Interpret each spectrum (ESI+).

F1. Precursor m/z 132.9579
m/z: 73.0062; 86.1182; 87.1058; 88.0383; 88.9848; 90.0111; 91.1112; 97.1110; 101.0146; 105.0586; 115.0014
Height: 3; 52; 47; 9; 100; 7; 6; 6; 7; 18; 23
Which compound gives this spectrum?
Reads as inorganic or metal-containing ion. A better scan would help confirm this. RT = 359 s

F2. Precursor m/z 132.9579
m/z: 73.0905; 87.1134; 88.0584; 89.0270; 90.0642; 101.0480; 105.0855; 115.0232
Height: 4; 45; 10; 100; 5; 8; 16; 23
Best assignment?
Reads as inorganic or metal-containing ion. A better scan would help confirm this. RT = 360 s

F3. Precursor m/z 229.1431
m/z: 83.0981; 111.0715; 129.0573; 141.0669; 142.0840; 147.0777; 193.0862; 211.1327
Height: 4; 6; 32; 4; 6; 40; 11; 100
ion: -; -; -; -; -; -; -; C12H19O3+ loss of H2O
Which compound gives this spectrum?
Ion C12H21O4+, likely [M+H]+ of C12H20O4; structure open. RT = 359 s

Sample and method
Organism: Homo sapiens
MS platform: LTQ Orbitrap Velos (Thermo Scientific)
Material: maternal plasma
Study: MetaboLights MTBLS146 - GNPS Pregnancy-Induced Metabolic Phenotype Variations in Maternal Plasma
